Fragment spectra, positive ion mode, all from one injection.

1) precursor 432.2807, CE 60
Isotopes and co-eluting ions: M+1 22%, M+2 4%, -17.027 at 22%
67.0551: 4 [C5H7+]; 70.0659: 8; 72.0815: 5; 84.0814: 9; 86.0971: 4; 87.0448: 7 [C4H7O2+]; 89.0603: 100 [C4H9O2+ (piece *CCOCCO)]; 133.0859: 45 [C6H13O3+ (piece *CCOCCOCCO)]; 177.1122: 8 [C8H17O4+ (piece *CCOCCOCCOCCO)]
Best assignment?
Likely Nonaethylene glycol, OCCOCCOCCOCCOCCOCCOCCOCCOCCO (C18H38O10, [M+NH4]+). Class: Organooxygen compounds. Confidence 0.84. tR 3.3 min.
Structure candidates for C18H38O10 [M+NH4]+, most likely first: Nonaethylene glycol, OCCOCCOCCOCCOCCOCCOCCOCCOCCO (0.84); none of these (0.16)

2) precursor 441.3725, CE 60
55.0551: 52 [C4H7+]; 67.0550: 75 [C5H7+]; 79.0549: 53 [C6H7+]; 81.0706: 79 [C6H9+]; 91.0549: 73 [C7H7+]; 93.0704: 78 [C7H9+]; 95.0860: 71 [C7H11+]; 105.0703: 100 [C8H9+]; 107.0858: 58 [C8H11+]; 109.1016: 48 [C8H13+]; 119.0856: 89 [C9H11+]; 121.1013: 50 [C9H13+]; 133.1012: 38 [C10H13+]; 145.1015: 40 [C11H13+]
Best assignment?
C30H49O2+; most likely C30H48O2 as [M+H]+. No structure assigned. Class: Prenol lipids. Confidence 0.81. The spectrum may be mixed. tR 7.5 min.
Structure candidates for C30H48O2 [M+H]+, most likely first: Soyaspongenol C, CC1(C)C=CC2(C)CCC3(C)C(=CCC4C5(C)CCC(O)C(C)(CO)C5CCC43C)C2C1 (0.08); betulone, C=C(C)C1CCC2(CO)CCC3(C)C(CCC4C5(C)CCC(=O)C(C)(C)C5CCC43C)C12 (0.08); allobetulone, CC1(C)CCC23CCC4(C)C(CCC5C6(C)CCC(=O)C(C)(C)C6CCC54C)C2C1OC3 (0.06); none of these (0.78)

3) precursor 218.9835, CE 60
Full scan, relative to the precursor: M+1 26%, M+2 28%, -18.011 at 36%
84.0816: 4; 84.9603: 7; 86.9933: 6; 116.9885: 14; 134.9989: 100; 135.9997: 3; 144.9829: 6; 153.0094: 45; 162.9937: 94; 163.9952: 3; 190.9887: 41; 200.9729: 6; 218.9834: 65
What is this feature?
Probably not a sample metabolite as such: calcium adduct ion, CaC8H5NO4+. Confidence 0.87. tR 1.3 min.

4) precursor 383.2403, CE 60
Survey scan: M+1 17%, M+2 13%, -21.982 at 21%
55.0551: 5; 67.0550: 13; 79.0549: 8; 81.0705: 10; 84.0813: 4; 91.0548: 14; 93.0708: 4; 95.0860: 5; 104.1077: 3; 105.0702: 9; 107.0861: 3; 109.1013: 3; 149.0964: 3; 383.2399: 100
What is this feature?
Low-mass fragments fit 149.0964 C10H13O+, 109.1013 C8H13+, 107.0861 C8H11+, 105.0702 C8H9+, 104.1077 C5H14NO+, 95.0860 C7H11+, 91.0548 C7H7+, 84.0813 C5H10N+, 81.0705 C6H9+, 79.0549 C6H7+. Possible markers: 104.1077 (choline), 91.0548 (benzyl or tropylium), 84.0813 (lysine or pipecolate immonium). No confident formula. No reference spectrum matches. tR 5.4 min.

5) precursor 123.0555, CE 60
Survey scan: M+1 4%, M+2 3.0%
54.0347: 4 [C3H4N+]; 68.0502: 9 [C4H6N+]; 81.0453: 100 [C4H5N2+]; 95.0608: 41 [C5H7N2+]; 96.0448: 4; 123.0554: 32 [C6H7N2O+ precursor]
Annotation?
[M+H-H2O]+ of C6H8N2O2; best candidate, uncertain: imidazole propionate, O=C(O)CCc1c[nH]cn1. Class: Azoles. Confidence 0.52. tR 2.6 min.
Structure candidates for C6H8N2O2 [M+H-H2O]+, most likely first: imidazole propionate, O=C(O)CCc1c[nH]cn1 (0.52); none of these (0.48)

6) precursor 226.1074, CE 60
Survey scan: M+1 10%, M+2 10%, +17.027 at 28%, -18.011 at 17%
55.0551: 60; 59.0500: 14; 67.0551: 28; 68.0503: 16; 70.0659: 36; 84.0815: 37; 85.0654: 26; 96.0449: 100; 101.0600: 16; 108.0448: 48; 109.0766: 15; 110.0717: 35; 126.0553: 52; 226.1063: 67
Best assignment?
Low-mass fragments fit 126.0553 C6H8NO2+, 110.0717 C5H8N3+, 109.0766 C6H9N2+, 108.0448 C6H6NO+, 101.0600 C5H9O2+, 96.0449 C5H6NO+, 85.0654 C5H9O+, 84.0815 C5H10N+. Possible markers: 110.0717 (histidine immonium), 84.0815 (lysine or pipecolate immonium). No confident formula. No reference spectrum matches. tR 2.9 min.

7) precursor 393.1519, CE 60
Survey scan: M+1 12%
70.0658: 18 [C4H8N+]; 72.0815: 7 [C4H10N+]; 84.0814: 18 [C5H10N+]; 86.0972: 7 [C5H12N+]; 91.0548: 8 [C7H7+]; 110.0714: 7 [C5H8N3+]; 201.0642: 9; 202.0723: 11; 216.0881: 100; 218.1033: 8 [C9H16NO5+]; 225.0643: 28 [C10H11NO5+•]; 230.1035: 11 [C10H16NO5+]; 240.0880: 49 [C11H14NO5+]; 300.1086: 51 [C11H16N4O6+•]
What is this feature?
[M+H]+ of C16H20N6O6; best candidate, uncertain: COC(=O)NC(C(=O)OC)C(O)Cc1c(C)nc2n(C)c3nc[nH]c3c(=O)n12. Class: Carboxylic acids and derivatives. Confidence 0.65. tR 3.3 min.
Structure candidates for C16H20N6O6 [M+H]+, most likely first: COC(=O)NC(C(=O)OC)C(O)Cc1c(C)nc2n(C)c3nc[nH]c3c(=O)n12 (0.65); none of these (0.35)

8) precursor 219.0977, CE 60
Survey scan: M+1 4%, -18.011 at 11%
55.9352: 20; 56.0503: 11 [C3H6N+]; 72.9379: 13; 84.0450: 100 [C4H6NO+]; 84.0814: 6 [C5H10N+]; 84.9601: 3; 90.9481: 12; 102.0554: 17 [C4H8NO2+]; 130.0497: 21 [C5H8NO3+]; 148.0603: 48 [C5H10NO4+]
Which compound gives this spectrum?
Likely Alanine glutamate, CC(N)C(=O)NC(CCC(=O)O)C(=O)O or a close isomer (C8H14N2O5, [M+H]+). Class: Carboxylic acids and derivatives. Confidence 0.73. tR 2.3 min.
Structure candidates for C8H14N2O5 [M+H]+, most likely first: Alanine glutamate, CC(N)C(=O)NC(CCC(=O)O)C(=O)O (0.73); none of these (0.27)

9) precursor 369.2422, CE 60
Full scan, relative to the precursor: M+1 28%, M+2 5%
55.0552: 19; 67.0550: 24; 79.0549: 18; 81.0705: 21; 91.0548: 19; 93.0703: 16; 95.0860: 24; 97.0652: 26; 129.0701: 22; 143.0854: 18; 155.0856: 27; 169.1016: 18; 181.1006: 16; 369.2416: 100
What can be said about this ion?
Low-mass fragments fit 169.1016 C13H13+, 129.0701 C10H9+, 97.0652 C6H9O+, 95.0860 C7H11+, 93.0703 C7H9+, 91.0548 C7H7+, 81.0705 C6H9+, 79.0549 C6H7+. Possible markers: 91.0548 (benzyl or tropylium). No confident formula. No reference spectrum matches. tR 7.6 min.

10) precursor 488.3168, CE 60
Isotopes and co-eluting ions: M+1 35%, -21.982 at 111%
67.0549: 2 [C5H7+]; 69.0705: 1 [C5H9+]; 79.0546: 1 [C6H7+]; 81.0703: 2 [C6H9+]; 91.0546: 4 [C7H7+]; 93.0705: 1 [C7H9+]; 95.0496: 1 [C6H7O+]; 95.0861: 1 [C7H11+]; 105.0700: 4 [C8H9+]; 107.0862: 1 [C8H11+]; 411.1977: 2; 429.2080: 2; 447.2087: 2; 488.3163: 100 [C27H47NNaO3S+ precursor]
Identity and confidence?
[M+Na]+ of C27H47NO3S; best candidate, uncertain: CSCCNC(=O)CCC(C)C1CCC2C3CCC4CC(O)CCC4(C)C3CC(O)C12C. This ion alone may not settle the call. Confidence 0.51. tR 6.3 min.

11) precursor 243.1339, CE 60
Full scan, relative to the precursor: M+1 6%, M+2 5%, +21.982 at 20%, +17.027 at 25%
55.0551: 18 [C4H7+]; 56.0504: 20 [C3H6N+]; 70.0659: 28 [C4H8N+]; 82.0658: 29 [C5H8N+]; 84.0450: 10 [C4H6NO+]; 84.0814: 100 [C5H10N+]; 97.0288: 10 [C5H5O2+]; 123.0918: 10 [C7H11N2+]; 125.1075: 34 [C7H13N2+]; 153.1022: 51 [C8H13N2O+]; 154.0861: 10 [C8H12NO2+]; 156.1019: 17 [C8H14NO2+]; 225.1594: 15; 243.1339: 67 [C11H19N2O4+ precursor]
What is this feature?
Ion formula probably C11H19N2O4+. Confidence 0.80. tR 2.8 min.

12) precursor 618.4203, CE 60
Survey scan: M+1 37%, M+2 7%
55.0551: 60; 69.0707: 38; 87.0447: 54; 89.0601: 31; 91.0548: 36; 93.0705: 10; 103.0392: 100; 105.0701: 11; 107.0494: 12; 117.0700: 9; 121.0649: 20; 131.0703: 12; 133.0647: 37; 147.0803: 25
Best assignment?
Low-mass fragments fit 121.0649 C8H9O+, 117.0700 C9H9+, 107.0494 C7H7O+, 105.0701 C8H9+, 103.0392 C4H7O3+, 93.0705 C7H9+, 91.0548 C7H7+, 89.0601 C4H9O2+, 87.0447 C4H7O2+. Possible markers: 91.0548 (benzyl or tropylium), 89.0601 (polyethylene glycol unit). No confident formula. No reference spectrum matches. tR 7.6 min.

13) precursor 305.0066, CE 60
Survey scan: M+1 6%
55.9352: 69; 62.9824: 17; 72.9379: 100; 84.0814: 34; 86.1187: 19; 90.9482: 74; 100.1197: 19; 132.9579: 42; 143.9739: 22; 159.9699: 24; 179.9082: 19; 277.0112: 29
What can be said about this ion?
Reads as inorganic or metal-containing ion. Confidence 0.80. tR 2.2 min.

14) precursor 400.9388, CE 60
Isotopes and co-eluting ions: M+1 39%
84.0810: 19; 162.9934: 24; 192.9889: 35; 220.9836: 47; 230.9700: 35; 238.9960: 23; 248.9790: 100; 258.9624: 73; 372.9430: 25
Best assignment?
Reads as inorganic or metal-containing ion. Confidence 0.65. tR 1.3 min.

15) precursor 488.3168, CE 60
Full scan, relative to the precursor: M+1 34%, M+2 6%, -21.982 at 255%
51.0690: 2; 79.0554: 2 [C6H7+]; 91.0548: 3 [C7H7+]; 291.0435: 3; 488.3164: 100 [C27H47NNaO3S+ precursor]
Which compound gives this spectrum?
Composition C27H47NNaO3S+; not identified further. Class: Steroids and steroid derivatives. This ion alone may not settle the call. Confidence 0.95. tR 7.6 min.

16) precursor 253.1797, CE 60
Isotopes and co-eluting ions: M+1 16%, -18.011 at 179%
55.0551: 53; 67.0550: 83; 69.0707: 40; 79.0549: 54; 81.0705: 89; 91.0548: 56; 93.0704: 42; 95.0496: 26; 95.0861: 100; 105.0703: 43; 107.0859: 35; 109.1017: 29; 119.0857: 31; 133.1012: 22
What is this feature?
Low-mass fragments fit 119.0857 C9H11+, 109.1017 C8H13+, 107.0859 C8H11+, 105.0703 C8H9+, 95.0861 C7H11+, 95.0496 C6H7O+, 93.0704 C7H9+, 91.0548 C7H7+, 81.0705 C6H9+, 79.0549 C6H7+. Possible markers: 91.0548 (benzyl or tropylium). No confident formula. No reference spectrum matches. tR 3.5 min.

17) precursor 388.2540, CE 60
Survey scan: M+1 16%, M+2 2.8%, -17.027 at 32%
70.0659: 11; 84.0815: 12; 89.0603: 100 [C4H9O2+ (piece *CCOCCO)]; 91.0552: 3; 133.0859: 43 [C6H13O3+ (piece *CCOCCOCCO)]; 177.1121: 8 [C8H17O4+ (piece *CCOCCOCCOCCO)]
Best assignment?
Likely Octaethylene glycol, OCCOCCOCCOCCOCCOCCOCCOCCO (C16H34O9, [M+NH4]+). Confidence 0.88. tR 3.3 min.
Structure candidates for C16H34O9 [M+NH4]+, most likely first: Octaethylene glycol, OCCOCCOCCOCCOCCOCCOCCOCCO (0.88); none of these (0.12)

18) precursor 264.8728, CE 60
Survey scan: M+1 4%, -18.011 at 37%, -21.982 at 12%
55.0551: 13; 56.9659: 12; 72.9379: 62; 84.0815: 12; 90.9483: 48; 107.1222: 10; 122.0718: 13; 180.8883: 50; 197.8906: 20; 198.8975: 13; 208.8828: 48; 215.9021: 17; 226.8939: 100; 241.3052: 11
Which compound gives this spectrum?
Reads as inorganic or metal-containing ion. Confidence 0.80. tR 2.3 min.

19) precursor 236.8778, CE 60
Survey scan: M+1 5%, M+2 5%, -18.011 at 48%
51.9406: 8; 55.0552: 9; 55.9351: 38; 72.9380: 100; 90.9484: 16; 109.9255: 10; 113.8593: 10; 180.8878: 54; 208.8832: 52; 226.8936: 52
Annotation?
Reads as inorganic or metal-containing ion. Confidence 0.80. tR 2.2 min.

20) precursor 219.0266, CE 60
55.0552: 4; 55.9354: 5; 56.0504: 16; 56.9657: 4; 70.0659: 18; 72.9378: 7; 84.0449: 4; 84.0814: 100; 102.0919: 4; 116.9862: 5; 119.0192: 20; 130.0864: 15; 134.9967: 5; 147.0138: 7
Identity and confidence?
No confident formula. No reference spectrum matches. tR 1.5 min.

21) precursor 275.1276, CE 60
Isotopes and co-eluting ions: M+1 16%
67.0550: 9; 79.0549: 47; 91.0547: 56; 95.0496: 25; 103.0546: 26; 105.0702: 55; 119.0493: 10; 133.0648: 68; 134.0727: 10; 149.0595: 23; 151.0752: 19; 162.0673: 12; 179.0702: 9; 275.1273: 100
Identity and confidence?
Low-mass fragments fit 119.0493 C8H7O+, 105.0702 C8H9+, 103.0546 C8H7+, 95.0496 C6H7O+, 91.0547 C7H7+, 79.0549 C6H7+. Possible markers: 91.0547 (benzyl or tropylium). No confident formula. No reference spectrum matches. tR 4.8 min.

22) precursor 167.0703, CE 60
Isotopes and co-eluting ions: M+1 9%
56.9657: 23; 66.0473: 14; 78.0471: 56 [C6H6+•]; 79.0548: 12 [C6H7+]; 84.9603: 87; 95.0496: 18 [C6H7O+]; 102.9485: 13; 102.9706: 21; 105.0342: 7 [C7H5O+]; 106.0419: 10 [C7H6O+•]; 123.0443: 53 [C7H7O2+]; 124.0526: 11 [C7H8O2+•]; 151.0391: 9 [C8H7O3+]; 167.0703: 100 [C9H11O3+ precursor]
Best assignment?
Composition C9H11O3+; not identified further. Confidence 0.99. tR 6.0 min.

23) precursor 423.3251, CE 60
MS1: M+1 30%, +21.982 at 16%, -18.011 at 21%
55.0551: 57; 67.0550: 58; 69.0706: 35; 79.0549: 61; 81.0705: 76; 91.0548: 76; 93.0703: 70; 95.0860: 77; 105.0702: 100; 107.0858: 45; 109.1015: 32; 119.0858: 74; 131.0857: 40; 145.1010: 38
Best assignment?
Low-mass fragments fit 131.0857 C10H11+, 119.0858 C9H11+, 109.1015 C8H13+, 107.0858 C8H11+, 105.0702 C8H9+, 95.0860 C7H11+, 93.0703 C7H9+, 91.0548 C7H7+, 81.0705 C6H9+, 79.0549 C6H7+, 69.0706 C5H9+. Possible markers: 91.0548 (benzyl or tropylium). No confident formula. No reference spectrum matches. tR 6.7 min.

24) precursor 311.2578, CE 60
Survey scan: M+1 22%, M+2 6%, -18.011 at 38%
55.0551: 60 [C4H7+]; 57.0708: 35 [C4H9+]; 67.0550: 100 [C5H7+]; 69.0706: 41 [C5H9+]; 79.0549: 52 [C6H7+]; 81.0705: 81 [C6H9+]; 91.0548: 43 [C7H7+]; 93.0704: 44 [C7H9+]; 95.0862: 52 [C7H11+]; 105.0704: 23 [C8H9+]; 121.1017: 19 [C9H13+]; 133.1013: 21 [C10H13+]; 209.1170: 25; 237.1118: 18
What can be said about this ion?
Tentatively the lipid FA 18:2;O methyl ester (C19H34O3, [M+H]+). Confidence 0.52. tR 6.2 min.

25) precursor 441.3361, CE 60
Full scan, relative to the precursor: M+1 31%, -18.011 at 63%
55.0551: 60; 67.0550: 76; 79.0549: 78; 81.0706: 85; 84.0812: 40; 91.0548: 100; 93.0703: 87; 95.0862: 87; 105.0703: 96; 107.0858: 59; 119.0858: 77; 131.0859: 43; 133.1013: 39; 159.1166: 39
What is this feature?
Low-mass fragments fit 133.1013 C10H13+, 131.0859 C10H11+, 119.0858 C9H11+, 107.0858 C8H11+, 105.0703 C8H9+, 95.0862 C7H11+, 93.0703 C7H9+, 91.0548 C7H7+, 84.0812 C5H10N+, 81.0706 C6H9+, 79.0549 C6H7+. Possible markers: 91.0548 (benzyl or tropylium), 84.0812 (lysine or pipecolate immonium). No confident formula. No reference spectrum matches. tR 4.5 min.

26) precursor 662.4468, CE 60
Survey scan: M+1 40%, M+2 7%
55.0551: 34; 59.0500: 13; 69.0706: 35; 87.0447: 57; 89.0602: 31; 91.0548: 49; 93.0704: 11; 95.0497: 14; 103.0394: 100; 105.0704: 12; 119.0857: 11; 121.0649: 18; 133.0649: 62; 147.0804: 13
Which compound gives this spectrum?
Ranked ion formulas (unconfirmed): C34H64NO11+ 0.79. Under C34H64NO11+: fragment formulas: 147.0804 C10H11O+, 133.0649 C9H9O+, 121.0649 C8H9O+, 119.0857 C9H11+, 105.0704 C8H9+, 103.0394 C4H7O3+, 95.0497 C6H7O+, 93.0704 C7H9+, 91.0548 C7H7+, 89.0602 C4H9O2+, 87.0447 C4H7O2+, 69.0706 C5H9+, 59.0500 C3H7O+, 55.0551 C4H7+. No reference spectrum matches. tR 7.6 min.

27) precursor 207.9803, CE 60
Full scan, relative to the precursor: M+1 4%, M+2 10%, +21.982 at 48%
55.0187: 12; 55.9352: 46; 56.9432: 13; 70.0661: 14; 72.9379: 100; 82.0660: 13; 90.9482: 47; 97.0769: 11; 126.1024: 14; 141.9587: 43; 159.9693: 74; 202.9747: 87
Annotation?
Reads as inorganic or metal-containing ion. Confidence 0.65. tR 2.6 min.

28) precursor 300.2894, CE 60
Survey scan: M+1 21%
55.0551: 42 [C4H7+]; 57.0707: 70 [C4H9+]; 67.0551: 10 [C5H7+]; 69.0707: 22 [C5H9+]; 71.0862: 23 [C5H11+]; 72.0452: 23 [C3H6NO+]; 81.0705: 9 [C6H9+]; 83.0861: 10 [C6H11+]; 90.0555: 91 [C3H8NO2+]; 91.0548: 7 [C7H7+]; 95.0859: 7 [C7H11+]; 254.2845: 16 [C17H36N+]; 282.3154: 100; 300.2904: 6 [C18H38NO2+ precursor]
Best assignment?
Composition C18H38NO2+; not identified further. Confidence 0.99. tR 7.0 min.

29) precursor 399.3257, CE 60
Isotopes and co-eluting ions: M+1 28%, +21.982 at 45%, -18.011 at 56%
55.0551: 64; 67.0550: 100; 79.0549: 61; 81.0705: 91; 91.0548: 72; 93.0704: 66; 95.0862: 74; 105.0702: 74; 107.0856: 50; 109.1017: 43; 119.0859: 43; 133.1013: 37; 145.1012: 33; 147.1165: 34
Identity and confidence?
Low-mass fragments fit 133.1013 C10H13+, 119.0859 C9H11+, 109.1017 C8H13+, 107.0856 C8H11+, 105.0702 C8H9+, 95.0862 C7H11+, 93.0704 C7H9+, 91.0548 C7H7+, 81.0705 C6H9+, 79.0549 C6H7+. Possible markers: 91.0548 (benzyl or tropylium). No confident formula. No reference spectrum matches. tR 7.6 min.

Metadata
Sample origin: Rattus norvegicus
Acquired on: Thermo Q Exactive Orbitrap
Preparation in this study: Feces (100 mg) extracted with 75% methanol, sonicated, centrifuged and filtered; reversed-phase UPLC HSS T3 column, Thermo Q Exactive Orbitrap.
Material: feces
Time: 2 weeks
Dose: 100 mg/kg body weight
Health: CCl4-induced liver fibrosis
Study: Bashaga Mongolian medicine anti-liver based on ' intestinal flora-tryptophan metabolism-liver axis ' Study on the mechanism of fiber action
